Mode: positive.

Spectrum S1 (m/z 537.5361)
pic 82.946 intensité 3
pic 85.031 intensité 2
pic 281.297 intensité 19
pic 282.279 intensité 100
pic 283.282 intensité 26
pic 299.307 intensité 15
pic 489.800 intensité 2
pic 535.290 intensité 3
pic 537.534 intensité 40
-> C34H69N2O2+; most likely C34H68N2O2 as [M+H]+. No structure assigned. A better scan would help confirm this. Eluted at 871 s.
Possible structures for C34H68N2O2 [M+H]+ (probability): N-[2-(hexadecanoylamino)ethyl]hexadecanamide, CCCCCCCCCCCCCCCC(=O)NCCNC(=O)CCCCCCCCCCCCCCC: 0.23; 2-hexyl-N-[2-(2-hexyldecanoylamino)ethyl]decanamide, CCCCCCCCC(CCCCCC)C(=O)NCCNC(=O)C(CCCCCC)CCCCCCCC: 0.04; other: 0.73
Annotated peaks: 537.534 precursor; 282.279 C18H36NO+

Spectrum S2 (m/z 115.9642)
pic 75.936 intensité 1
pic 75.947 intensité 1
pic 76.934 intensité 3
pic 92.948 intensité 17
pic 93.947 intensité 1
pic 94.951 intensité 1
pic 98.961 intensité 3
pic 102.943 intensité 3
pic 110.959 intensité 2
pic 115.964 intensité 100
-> Reads as inorganic or metal-containing ion. Eluted at 885 s.

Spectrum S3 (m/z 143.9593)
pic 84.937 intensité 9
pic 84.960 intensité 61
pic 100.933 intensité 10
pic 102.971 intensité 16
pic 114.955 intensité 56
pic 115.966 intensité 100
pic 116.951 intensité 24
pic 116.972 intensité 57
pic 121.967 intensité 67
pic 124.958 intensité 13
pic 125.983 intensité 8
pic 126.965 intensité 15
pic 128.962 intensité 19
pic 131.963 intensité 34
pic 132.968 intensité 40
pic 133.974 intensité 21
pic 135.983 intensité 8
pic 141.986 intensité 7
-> Reads as inorganic or metal-containing ion. Eluted at 886 s.

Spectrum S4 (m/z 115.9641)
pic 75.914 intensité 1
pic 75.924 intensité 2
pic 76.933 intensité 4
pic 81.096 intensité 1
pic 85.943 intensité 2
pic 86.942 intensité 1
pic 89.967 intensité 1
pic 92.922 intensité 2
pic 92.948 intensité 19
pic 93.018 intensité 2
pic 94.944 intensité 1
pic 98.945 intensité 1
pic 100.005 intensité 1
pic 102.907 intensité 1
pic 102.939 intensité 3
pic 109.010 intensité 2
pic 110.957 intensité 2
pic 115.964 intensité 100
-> Reads as inorganic or metal-containing ion. A better scan would help confirm this. Eluted at 886 s.

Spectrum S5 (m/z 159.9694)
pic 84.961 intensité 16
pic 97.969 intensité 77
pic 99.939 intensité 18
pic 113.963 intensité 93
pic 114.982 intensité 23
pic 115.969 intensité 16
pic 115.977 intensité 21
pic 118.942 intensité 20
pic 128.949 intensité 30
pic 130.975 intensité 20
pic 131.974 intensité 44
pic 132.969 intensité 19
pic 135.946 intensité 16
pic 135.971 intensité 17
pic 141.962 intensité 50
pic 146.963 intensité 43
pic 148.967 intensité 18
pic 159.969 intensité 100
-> Reads as inorganic or metal-containing ion. Eluted at 890 s.

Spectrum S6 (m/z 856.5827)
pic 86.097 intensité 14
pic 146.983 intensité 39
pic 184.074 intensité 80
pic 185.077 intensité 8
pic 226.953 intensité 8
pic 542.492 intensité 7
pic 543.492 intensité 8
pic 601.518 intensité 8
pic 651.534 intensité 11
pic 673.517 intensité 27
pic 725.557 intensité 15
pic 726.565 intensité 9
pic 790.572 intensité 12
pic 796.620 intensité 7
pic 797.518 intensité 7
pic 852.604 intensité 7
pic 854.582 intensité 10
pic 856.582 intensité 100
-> Best ion formula, uncertain: C48H84NNaO8P+. Eluted at 881 s.
Annotated peaks: 856.582 precursor; 146.983 C4H4O4P+; 86.097 C5H12N+

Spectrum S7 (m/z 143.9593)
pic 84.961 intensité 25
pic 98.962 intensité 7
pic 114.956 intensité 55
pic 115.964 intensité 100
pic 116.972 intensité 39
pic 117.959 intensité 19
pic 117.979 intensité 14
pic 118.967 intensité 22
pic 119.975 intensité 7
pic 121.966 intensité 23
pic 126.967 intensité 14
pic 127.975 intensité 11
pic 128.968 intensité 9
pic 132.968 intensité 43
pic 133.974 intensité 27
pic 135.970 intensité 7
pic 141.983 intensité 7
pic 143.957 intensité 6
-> Reads as inorganic or metal-containing ion. Eluted at 885 s.

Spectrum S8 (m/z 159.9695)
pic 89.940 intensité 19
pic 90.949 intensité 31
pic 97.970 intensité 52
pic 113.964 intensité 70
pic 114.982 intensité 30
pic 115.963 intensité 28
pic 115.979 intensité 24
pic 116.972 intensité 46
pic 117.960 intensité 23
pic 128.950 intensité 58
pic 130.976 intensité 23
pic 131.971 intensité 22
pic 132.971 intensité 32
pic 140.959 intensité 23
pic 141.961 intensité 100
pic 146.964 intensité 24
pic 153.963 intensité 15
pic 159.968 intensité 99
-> Reads as inorganic or metal-containing ion. Eluted at 892 s.

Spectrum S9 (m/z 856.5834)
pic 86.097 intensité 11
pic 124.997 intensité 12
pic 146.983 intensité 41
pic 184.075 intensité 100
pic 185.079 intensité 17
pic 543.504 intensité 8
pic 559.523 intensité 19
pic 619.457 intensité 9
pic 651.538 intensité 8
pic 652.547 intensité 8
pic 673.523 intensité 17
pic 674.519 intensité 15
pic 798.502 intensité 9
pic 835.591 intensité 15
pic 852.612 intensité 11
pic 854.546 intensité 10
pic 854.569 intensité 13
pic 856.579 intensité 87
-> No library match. Formula: undetermined. Eluted at 874 s.

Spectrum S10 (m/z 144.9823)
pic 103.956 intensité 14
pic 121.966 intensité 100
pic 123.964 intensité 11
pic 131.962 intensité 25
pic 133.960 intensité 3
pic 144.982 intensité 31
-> Reads as inorganic or metal-containing ion. A better scan would help confirm this. Eluted at 877 s.

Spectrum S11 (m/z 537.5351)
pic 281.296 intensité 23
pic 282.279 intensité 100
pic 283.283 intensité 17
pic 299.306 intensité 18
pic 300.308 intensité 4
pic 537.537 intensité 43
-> Tentatively N-[2-(hexadecanoylamino)ethyl]hexadecanamide, CCCCCCCCCCCCCCCC(=O)NCCNC(=O)CCCCCCCCCCCCCCC or a related isomer (C34H68N2O2, [M+H]+). Likely class: Fatty Acyls. Eluted at 873 s.
Possible structures for C34H68N2O2 [M+H]+ (probability): N-[2-(hexadecanoylamino)ethyl]hexadecanamide, CCCCCCCCCCCCCCCC(=O)NCCNC(=O)CCCCCCCCCCCCCCC: 0.68; other: 0.32
Annotated peaks: 537.537 precursor; 299.306 C18H39N2O+; 282.279 C18H36NO+; 281.296 C18H37N2+

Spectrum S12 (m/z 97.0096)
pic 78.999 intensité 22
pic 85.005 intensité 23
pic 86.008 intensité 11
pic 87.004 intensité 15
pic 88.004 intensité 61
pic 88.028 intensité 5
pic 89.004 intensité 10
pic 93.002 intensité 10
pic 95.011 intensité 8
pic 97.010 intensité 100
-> Best ion formula, uncertain: C2H3F2O2+. Eluted at 885 s.

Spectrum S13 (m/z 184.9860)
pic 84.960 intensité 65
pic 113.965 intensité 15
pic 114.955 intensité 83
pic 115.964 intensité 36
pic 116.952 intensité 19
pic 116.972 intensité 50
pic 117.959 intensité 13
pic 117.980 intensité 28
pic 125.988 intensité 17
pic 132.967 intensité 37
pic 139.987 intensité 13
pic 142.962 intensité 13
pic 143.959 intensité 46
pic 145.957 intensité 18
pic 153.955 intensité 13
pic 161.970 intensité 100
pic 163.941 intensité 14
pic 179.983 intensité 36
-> Reads as inorganic or metal-containing ion. Eluted at 887 s.

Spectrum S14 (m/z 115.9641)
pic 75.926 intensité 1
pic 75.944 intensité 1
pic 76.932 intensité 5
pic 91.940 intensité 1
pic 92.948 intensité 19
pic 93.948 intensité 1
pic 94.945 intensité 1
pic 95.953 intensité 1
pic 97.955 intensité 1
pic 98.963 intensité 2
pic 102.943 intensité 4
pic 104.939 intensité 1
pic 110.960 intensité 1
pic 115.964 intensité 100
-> Reads as inorganic or metal-containing ion. Eluted at 884 s.

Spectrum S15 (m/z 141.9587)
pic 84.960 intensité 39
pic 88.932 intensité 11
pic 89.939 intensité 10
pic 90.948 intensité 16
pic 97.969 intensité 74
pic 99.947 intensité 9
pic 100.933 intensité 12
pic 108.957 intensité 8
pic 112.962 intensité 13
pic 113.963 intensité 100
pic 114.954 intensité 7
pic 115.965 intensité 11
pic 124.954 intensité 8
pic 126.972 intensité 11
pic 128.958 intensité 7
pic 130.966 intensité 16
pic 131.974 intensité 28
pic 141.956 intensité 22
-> Reads as inorganic or metal-containing ion. Eluted at 889 s.

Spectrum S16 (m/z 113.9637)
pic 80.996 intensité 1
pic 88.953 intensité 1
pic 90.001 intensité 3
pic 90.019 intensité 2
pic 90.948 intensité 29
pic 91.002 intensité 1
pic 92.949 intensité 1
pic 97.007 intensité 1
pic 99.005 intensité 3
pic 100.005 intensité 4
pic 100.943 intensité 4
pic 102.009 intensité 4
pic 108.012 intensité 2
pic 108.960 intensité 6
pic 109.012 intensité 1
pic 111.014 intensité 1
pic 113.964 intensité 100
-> Reads as inorganic or metal-containing ion. Eluted at 889 s.

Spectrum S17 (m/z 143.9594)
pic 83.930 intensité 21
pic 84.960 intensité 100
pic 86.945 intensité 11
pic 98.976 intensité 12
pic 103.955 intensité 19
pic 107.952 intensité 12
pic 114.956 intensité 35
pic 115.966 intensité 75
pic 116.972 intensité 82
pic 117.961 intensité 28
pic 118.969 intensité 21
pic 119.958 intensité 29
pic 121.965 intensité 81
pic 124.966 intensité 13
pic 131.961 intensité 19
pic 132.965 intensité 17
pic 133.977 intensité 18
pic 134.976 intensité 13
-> Reads as inorganic or metal-containing ion. Eluted at 887 s.

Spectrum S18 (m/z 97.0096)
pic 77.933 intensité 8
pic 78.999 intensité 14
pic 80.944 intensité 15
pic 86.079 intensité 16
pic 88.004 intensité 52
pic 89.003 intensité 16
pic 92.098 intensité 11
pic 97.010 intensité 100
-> Best ion formula, uncertain: C2H3F2O2+. Eluted at 884 s.

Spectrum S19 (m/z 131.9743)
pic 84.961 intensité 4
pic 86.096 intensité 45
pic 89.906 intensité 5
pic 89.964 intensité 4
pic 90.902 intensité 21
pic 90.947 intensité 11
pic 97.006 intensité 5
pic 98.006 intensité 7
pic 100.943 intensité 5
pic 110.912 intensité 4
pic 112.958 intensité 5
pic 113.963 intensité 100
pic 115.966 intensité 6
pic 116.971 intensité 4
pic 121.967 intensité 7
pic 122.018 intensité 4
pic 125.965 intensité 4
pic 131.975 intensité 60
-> Reads as inorganic or metal-containing ion. Eluted at 891 s.

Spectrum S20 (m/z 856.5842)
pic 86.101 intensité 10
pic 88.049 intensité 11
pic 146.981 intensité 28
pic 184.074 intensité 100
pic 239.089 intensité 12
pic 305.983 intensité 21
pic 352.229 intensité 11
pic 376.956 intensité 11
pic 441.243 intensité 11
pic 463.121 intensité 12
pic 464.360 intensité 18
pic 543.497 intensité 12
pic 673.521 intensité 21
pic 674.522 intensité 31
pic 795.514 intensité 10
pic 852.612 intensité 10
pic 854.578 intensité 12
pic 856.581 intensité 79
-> A weak lead: PC 42:8;O, C50H84NO9P, [M+H-H2O]+. Eluted at 867 s.

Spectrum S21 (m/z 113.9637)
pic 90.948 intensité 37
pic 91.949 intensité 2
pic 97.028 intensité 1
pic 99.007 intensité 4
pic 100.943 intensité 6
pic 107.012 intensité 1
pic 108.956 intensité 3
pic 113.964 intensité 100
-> Reads as inorganic or metal-containing ion. Eluted at 891 s.

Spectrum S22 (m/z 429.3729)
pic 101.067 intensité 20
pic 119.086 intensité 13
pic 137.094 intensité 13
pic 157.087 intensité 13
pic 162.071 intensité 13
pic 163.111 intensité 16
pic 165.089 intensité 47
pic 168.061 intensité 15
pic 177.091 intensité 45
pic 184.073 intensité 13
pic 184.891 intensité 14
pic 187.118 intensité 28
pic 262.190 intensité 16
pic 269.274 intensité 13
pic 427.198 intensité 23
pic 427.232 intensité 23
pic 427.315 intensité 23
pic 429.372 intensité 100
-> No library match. Formula: undetermined. Eluted at 866 s.

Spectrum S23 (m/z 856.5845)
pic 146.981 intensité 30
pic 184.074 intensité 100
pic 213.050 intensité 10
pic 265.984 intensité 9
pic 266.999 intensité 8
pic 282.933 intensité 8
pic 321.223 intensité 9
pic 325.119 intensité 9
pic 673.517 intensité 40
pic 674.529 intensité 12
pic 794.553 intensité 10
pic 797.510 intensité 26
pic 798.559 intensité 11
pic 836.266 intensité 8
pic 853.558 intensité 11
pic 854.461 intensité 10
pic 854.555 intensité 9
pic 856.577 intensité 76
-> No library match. Formula: undetermined. Precursor loses C3H9N to 797.510. Eluted at 867 s.

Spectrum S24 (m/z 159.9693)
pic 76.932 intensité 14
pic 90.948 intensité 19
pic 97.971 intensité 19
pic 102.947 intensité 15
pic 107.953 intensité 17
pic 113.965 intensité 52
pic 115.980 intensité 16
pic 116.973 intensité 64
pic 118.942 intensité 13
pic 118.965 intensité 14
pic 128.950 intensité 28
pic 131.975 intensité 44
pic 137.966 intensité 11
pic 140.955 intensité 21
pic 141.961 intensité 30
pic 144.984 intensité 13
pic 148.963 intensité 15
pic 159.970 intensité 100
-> Reads as inorganic or metal-containing ion. Eluted at 889 s.

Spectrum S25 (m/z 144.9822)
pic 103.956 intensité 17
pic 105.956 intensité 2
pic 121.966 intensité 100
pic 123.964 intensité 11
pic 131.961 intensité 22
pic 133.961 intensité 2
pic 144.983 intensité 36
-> Reads as inorganic or metal-containing ion. Eluted at 880 s.

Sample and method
Sample origin: Homo sapiens
MS platform: maXis 4G
Preparation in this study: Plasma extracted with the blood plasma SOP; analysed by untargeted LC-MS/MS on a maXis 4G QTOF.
Material: blood plasma
Clinical group: healthy
Project: Nobel twin study blood plasma
Tags: blood, serum, twins, NAFLD, Cirrhosis
